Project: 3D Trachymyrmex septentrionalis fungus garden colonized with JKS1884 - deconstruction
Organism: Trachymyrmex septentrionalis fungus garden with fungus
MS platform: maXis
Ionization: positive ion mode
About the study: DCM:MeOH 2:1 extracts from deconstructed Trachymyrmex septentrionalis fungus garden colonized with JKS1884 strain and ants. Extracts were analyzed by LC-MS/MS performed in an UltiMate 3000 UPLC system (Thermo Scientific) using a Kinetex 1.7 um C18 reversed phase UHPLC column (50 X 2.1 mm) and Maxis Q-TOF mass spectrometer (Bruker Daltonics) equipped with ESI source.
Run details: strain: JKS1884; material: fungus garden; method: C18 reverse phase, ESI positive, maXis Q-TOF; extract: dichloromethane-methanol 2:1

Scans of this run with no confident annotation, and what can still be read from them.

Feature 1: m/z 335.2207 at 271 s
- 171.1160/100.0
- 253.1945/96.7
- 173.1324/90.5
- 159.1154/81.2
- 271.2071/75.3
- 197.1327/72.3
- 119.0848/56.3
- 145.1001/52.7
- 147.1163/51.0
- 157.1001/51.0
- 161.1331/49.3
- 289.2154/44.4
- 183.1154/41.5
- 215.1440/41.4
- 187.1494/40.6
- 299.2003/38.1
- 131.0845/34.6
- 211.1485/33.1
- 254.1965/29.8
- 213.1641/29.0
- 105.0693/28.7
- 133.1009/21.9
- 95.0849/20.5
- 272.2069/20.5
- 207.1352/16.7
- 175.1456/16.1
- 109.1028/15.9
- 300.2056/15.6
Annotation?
Ion C20H31O4+, likely [M+H]+ of C20H30O4; structure open. Estimated probability 0.86.
Peak formulas, by exact mass: m/z 95.0849 C7H11+; m/z 105.0693 C8H9+; m/z 119.0848 C9H11+; m/z 131.0845 C10H11+; m/z 133.1009 C10H13+; m/z 145.1001 C11H13+; m/z 147.1163 C11H15+; m/z 157.1001 C12H13+; m/z 171.1160 C13H15+; m/z 173.1324 C13H17+; m/z 183.1154 C14H15+; m/z 213.1641 C16H21+; m/z 253.1945 C19H25+; m/z 289.2154 C19H29O2+; m/z 299.2003 C20H27O2+

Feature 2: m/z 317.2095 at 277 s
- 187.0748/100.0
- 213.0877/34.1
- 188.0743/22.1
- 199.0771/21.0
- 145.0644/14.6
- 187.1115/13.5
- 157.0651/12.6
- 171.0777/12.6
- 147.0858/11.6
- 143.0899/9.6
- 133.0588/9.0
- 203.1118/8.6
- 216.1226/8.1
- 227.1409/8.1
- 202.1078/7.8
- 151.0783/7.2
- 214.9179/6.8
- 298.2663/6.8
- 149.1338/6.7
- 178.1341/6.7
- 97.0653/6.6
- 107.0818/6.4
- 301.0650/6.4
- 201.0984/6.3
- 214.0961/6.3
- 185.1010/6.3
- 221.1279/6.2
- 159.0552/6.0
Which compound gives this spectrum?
Tentative composition C20H29O3+. Estimated probability 0.55.
Peak formulas, by exact mass: m/z 97.0653 C6H9O+; m/z 145.0644 C10H9O+; m/z 157.0651 C11H9O+; m/z 187.0748 C12H11O2+; m/z 187.1115 C13H15O+

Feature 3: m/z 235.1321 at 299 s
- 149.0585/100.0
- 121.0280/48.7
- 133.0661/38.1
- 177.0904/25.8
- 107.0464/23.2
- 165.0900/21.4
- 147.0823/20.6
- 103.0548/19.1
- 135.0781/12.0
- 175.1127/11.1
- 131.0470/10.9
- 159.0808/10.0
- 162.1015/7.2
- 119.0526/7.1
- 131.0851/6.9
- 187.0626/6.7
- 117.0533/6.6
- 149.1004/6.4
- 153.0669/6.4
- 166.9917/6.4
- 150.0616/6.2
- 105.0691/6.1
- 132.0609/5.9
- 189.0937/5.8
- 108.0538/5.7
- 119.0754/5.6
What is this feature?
Ion C14H19O3+, likely [M+H]+ of C14H18O3; structure open. Estimated probability 0.74.
Peak formulas, by exact mass: m/z 103.0548 C8H7+; m/z 105.0691 C8H9+; m/z 121.0280 C7H5O2+; m/z 131.0851 C10H11+; m/z 149.0585 C9H9O2+; m/z 159.0808 C11H11O+; m/z 165.0900 C10H13O2+; m/z 177.0904 C11H13O2+

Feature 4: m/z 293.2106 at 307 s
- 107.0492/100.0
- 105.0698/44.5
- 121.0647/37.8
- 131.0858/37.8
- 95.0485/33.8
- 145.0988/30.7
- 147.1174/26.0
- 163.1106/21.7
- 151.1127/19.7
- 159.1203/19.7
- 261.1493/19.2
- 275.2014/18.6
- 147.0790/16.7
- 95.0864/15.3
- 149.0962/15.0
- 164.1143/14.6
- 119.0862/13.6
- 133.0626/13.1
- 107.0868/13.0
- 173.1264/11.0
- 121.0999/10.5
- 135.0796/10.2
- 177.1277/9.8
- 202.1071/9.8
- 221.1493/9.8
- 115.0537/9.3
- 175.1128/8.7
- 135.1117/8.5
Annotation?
Ion C18H29O3+, likely [M+H]+ of C18H28O3; structure open. Estimated probability 0.76.
Peak formulas, by exact mass: m/z 95.0485 C6H7O+; m/z 105.0698 C8H9+; m/z 107.0492 C7H7O+; m/z 115.0537 C9H7+; m/z 119.0862 C9H11+; m/z 121.0647 C8H9O+; m/z 121.0999 C9H13+; m/z 131.0858 C10H11+; m/z 135.0796 C9H11O+; m/z 147.1174 C11H15+; m/z 149.0962 C10H13O+; m/z 163.1106 C11H15O+; m/z 177.1277 C12H17O+; m/z 275.2014 C18H27O2+

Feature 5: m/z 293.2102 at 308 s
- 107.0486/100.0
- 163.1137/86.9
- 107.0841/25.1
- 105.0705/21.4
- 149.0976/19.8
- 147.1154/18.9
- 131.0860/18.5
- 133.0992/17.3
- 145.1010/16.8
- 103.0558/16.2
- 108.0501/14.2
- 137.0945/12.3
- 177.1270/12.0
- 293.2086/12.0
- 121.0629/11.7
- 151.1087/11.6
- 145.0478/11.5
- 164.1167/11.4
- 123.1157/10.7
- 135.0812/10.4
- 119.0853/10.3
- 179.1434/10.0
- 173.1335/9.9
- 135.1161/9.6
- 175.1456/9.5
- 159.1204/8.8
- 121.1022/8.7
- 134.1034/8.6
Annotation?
Composition C18H29O3+; not identified further.

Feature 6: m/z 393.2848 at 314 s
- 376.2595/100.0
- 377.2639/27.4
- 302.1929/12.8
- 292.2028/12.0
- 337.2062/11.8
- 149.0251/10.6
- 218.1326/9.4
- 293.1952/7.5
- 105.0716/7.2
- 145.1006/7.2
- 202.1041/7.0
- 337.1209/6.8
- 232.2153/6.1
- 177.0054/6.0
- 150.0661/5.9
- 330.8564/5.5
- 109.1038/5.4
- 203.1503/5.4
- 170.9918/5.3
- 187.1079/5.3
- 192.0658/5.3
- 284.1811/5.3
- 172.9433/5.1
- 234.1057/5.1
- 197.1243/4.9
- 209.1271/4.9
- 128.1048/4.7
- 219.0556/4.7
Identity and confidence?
[M+NH4]+ of C21H33N3O3; best candidate, uncertain: CC(C)(C)C(=O)Nc1cc(NC(=O)C(C)(C)C)cc(NC(=O)C(C)(C)C)c1. This scan alone may not settle the call. Estimated probability 0.61.
Peak formulas, by exact mass: m/z 145.1006 C11H13+; m/z 150.0661 C7H8N3O+; m/z 187.1079 C8H15N2O3+; m/z 192.0658 C10H10NO3+; m/z 203.1503 C8H19N4O2+; m/z 209.1271 C11H17N2O2+; m/z 293.1952 C15H25N4O2+; m/z 376.2595 C21H34N3O3+
Possible structures for C21H33N3O3 [M+NH4]+ (probability): CC(C)(C)C(=O)Nc1cc(NC(=O)C(C)(C)C)cc(NC(=O)C(C)(C)C)c1: 61%; N-[3,5-bis(2-methylbutanoylamino)phenyl]-2-methylbutanamide, CCC(C)C(=O)Nc1cc(NC(=O)C(C)CC)cc(NC(=O)C(C)CC)c1: 4%; something else: 35%

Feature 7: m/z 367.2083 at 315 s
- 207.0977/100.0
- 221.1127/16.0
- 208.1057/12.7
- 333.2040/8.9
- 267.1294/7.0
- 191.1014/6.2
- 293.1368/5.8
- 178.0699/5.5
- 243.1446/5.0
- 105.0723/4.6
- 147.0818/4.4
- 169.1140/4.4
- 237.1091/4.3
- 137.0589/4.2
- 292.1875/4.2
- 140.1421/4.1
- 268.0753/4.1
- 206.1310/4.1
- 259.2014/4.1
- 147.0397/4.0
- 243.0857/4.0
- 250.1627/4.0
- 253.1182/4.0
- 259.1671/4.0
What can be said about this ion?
Tentative composition C18H32NaO6+. Estimated probability 0.57.
Peak formulas, by exact mass: m/z 137.0589 C8H9O2+; m/z 207.0977 C10H16NaO3+; m/z 237.1091 C11H18NaO4+; m/z 259.1671 C15H24NaO2+; m/z 259.2014 C16H28NaO+; m/z 293.1368 C14H22NaO5+
Possible structures for C18H32O6 [M+Na]+ (probability): triethyl nonane-1,5,5-tricarboxylate, CCCCC(CCCCC(=O)OCC)(C(=O)OCC)C(=O)OCC: 19%; triethyl nonane-1,1,5-tricarboxylate, CCCCC(CCCC(C(=O)OCC)C(=O)OCC)C(=O)OCC: 4%; something else: 77%

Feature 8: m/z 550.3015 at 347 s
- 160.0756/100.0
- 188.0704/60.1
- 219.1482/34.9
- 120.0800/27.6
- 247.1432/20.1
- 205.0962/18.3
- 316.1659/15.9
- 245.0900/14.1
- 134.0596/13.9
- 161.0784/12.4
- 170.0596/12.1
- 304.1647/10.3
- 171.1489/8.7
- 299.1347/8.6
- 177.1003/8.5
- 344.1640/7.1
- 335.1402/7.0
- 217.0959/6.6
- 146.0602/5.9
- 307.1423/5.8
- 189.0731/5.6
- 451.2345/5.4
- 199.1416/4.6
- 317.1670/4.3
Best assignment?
Ion C30H40N5O5+, likely [M+H]+ of C30H39N5O5; structure open. Estimated probability 0.81.
Peak formulas, by exact mass: m/z 120.0800 C8H10N+; m/z 134.0596 C8H8NO+; m/z 146.0602 C9H8NO+; m/z 160.0756 C10H10NO+; m/z 170.0596 C11H8NO+; m/z 171.1489 C9H19N2O+; m/z 188.0704 C11H10NO2+; m/z 205.0962 C11H13N2O2+; m/z 217.0959 C12H13N2O2+; m/z 219.1482 C13H19N2O+; m/z 245.0900 C11H11N5O2+•; m/z 247.1432 C14H19N2O2+; m/z 299.1347 C12H19N4O5+; m/z 304.1647 C16H22N3O3+; m/z 307.1423 C19H19N2O2+; m/z 316.1659 C17H22N3O3+; m/z 344.1640 C23H22NO2+

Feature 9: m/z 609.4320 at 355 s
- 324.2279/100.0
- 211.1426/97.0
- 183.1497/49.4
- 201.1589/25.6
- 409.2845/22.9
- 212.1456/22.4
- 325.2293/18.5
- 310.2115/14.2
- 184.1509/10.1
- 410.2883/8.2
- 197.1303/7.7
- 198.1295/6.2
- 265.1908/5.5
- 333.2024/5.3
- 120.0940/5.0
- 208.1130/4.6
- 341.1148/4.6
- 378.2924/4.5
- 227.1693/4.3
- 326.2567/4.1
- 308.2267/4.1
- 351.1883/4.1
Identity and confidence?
Ion C31H57N6O6+, likely [M+H]+ of C31H56N6O6; structure open. Estimated probability 0.79.
Peak formulas, by exact mass: m/z 183.1497 C10H19N2O+; m/z 201.1589 C10H21N2O2+; m/z 265.1908 C15H25N2O2+; m/z 308.2267 C12H30N5O4+; m/z 310.2115 C16H28N3O3+; m/z 324.2279 C17H30N3O3+; m/z 326.2567 C21H32N3+
Possible structures for C31H56N6O6 [M+H]+ (probability): CCC(C)C(NC(=O)C1CCCN1)C(=O)NC(CC(C)C)C(=O)NC(C)(C)C(=O)N1CCCC1C(=O)NC(CO)C(C)C: 12%; something else: 88%

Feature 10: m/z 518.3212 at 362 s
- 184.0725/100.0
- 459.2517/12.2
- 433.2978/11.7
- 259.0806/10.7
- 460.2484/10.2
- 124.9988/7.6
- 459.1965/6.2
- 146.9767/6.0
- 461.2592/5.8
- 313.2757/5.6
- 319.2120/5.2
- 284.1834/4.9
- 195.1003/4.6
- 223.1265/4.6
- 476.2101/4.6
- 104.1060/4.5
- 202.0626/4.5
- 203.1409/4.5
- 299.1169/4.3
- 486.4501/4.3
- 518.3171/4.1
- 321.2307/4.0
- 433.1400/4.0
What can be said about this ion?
A weak lead: LPC 18:3, C26H48NO7P, [M+H]+. Estimated probability 0.58.
Peak formulas, by exact mass: m/z 104.1060 C5H14NO+; m/z 124.9988 C2H6O4P+; m/z 184.0725 C5H15NO4P+; m/z 195.1003 C11H15O3+; m/z 202.0626 C8H13NO3P+; m/z 284.1834 C15H26NO4+; m/z 459.2517 C23H40O7P+; m/z 518.3171 C26H49NO7P+ precursor

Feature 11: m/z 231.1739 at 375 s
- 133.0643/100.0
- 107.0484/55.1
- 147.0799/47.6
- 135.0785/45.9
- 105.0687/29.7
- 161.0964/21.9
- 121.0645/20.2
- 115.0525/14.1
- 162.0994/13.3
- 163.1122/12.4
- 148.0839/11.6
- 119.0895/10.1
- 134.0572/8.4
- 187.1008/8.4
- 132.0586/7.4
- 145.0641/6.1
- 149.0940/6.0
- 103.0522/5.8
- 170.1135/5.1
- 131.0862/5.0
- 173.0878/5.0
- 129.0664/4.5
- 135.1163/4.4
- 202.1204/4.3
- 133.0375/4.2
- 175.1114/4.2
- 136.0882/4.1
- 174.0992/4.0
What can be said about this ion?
Tentative composition C16H23O+. Estimated probability 0.76.
Peak formulas, by exact mass: m/z 105.0687 C8H9+; m/z 107.0484 C7H7O+; m/z 121.0645 C8H9O+; m/z 131.0862 C10H11+; m/z 133.0643 C9H9O+; m/z 135.1163 C10H15+; m/z 145.0641 C10H9O+; m/z 147.0799 C10H11O+; m/z 161.0964 C11H13O+; m/z 163.1122 C11H15O+; m/z 175.1114 C12H15O+

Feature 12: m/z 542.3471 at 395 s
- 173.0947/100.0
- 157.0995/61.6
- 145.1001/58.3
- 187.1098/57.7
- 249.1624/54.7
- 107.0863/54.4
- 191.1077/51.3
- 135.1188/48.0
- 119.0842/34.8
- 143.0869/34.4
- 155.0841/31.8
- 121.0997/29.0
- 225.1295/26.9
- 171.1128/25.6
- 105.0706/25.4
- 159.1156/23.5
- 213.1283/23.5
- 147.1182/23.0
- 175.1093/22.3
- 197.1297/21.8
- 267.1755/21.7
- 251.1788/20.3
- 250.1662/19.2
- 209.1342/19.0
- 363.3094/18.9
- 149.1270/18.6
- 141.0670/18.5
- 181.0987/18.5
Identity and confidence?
Tentative composition C32H48NO6+. This scan alone may not settle the call.

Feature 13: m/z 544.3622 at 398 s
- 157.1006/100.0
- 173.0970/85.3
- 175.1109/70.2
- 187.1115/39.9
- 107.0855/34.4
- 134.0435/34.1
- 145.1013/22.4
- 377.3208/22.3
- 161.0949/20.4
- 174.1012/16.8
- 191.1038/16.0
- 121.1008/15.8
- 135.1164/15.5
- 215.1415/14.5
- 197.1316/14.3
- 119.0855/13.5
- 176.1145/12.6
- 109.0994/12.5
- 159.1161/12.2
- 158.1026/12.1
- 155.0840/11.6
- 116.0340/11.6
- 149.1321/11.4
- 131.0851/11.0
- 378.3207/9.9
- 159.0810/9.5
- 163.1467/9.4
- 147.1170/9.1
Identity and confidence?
Tentative composition C32H50NO6+. Estimated probability 0.59.
Peak formulas, by exact mass: m/z 107.0855 C8H11+; m/z 116.0340 C4H6NO3+; m/z 119.0855 C9H11+; m/z 121.1008 C9H13+; m/z 131.0851 C10H11+; m/z 134.0435 C4H8NO4+; m/z 135.1164 C10H15+; m/z 145.1013 C11H13+; m/z 147.1170 C11H15+; m/z 149.1321 C11H17+; m/z 157.1006 C12H13+; m/z 159.0810 C11H11O+; m/z 159.1161 C12H15+; m/z 161.0949 C11H13O+; m/z 175.1109 C12H15O+; m/z 187.1115 C13H15O+; m/z 197.1316 C15H17+; m/z 215.1415 C15H19O+; m/z 377.3208 C28H41+; m/z 378.3207 C20H44NO5+

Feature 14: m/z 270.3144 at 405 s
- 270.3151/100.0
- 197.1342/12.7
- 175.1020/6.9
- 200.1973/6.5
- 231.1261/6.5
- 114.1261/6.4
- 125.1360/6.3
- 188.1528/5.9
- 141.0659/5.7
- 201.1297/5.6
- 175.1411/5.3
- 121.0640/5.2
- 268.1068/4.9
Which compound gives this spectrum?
Tentative composition C18H40N+.

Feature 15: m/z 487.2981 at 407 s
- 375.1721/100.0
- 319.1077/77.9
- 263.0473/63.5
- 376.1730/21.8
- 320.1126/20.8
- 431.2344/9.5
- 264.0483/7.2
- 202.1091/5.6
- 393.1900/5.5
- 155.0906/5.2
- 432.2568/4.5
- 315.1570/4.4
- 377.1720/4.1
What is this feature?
[M+H]+ of C29H43O4P; best candidate, uncertain: CC(C)(C)c1cc2c(c(C(C)(C)C)c1)OP(=O)(O)Oc1c(cc(C(C)(C)C)cc1C(C)(C)C)C2. Estimated probability 0.56.
Peak formulas, by exact mass: m/z 319.1077 C17H20O4P+; m/z 375.1721 C21H28O4P+; m/z 431.2344 C25H36O4P+
Possible structures for C29H43O4P [M+H]+ (probability): CC(C)(C)c1cc2c(c(C(C)(C)C)c1)OP(=O)(O)Oc1c(cc(C(C)(C)C)cc1C(C)(C)C)C2: 56%; something else: 44%

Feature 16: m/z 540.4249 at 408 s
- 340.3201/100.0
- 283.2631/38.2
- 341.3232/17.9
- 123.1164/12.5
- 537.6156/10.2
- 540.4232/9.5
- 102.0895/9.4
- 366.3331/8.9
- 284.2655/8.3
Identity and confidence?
Ion C31H58NO6+, likely [M+H]+ of C31H57NO6; structure open. Estimated probability 0.81.
Peak formulas, by exact mass: m/z 123.1164 C9H15+; m/z 283.2631 C18H35O2+; m/z 340.3201 C21H42NO2+; m/z 540.4232 C31H58NO6+ precursor
Possible structures for C31H57NO6 [M+H]+ (probability): CCCCCCCCCCCCCCCC(=O)OCCN1C(C)(C)CC(OC(=O)CCC(=O)O)CC1(C)C (in silico): 23%; something else: 77%

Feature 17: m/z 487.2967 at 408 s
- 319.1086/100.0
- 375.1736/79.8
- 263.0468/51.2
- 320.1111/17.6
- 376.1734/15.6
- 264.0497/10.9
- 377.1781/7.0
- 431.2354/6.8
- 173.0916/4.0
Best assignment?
Ion C29H44O4P+, likely [M+H]+ of C29H43O4P; structure open. This scan alone may not settle the call. Estimated probability 0.77.
Peak formulas, by exact mass: m/z 263.0468 C13H12O4P+; m/z 319.1086 C17H20O4P+; m/z 431.2354 C25H36O4P+
Possible structures for C29H43O4P [M+H]+ (probability): CC(C)(C)c1cc2c(c(C(C)(C)C)c1)OP(=O)(O)Oc1c(cc(C(C)(C)C)cc1C(C)(C)C)C2: 17%; something else: 83%

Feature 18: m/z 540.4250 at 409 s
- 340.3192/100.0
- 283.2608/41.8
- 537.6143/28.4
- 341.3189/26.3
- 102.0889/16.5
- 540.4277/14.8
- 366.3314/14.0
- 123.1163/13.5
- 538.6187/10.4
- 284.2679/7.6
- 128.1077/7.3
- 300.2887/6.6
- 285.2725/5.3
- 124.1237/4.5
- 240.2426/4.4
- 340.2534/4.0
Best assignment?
Tentative composition C31H58NO6+. This scan alone may not settle the call.

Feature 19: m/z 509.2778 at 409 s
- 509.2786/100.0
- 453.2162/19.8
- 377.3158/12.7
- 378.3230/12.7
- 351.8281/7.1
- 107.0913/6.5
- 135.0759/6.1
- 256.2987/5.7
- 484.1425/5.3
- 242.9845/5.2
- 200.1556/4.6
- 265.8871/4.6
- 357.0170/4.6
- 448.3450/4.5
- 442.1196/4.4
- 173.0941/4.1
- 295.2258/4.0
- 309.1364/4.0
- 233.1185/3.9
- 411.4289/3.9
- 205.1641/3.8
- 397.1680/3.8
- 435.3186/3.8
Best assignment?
Tentative composition C29H43NaO4P+. This ion alone may not settle the call.
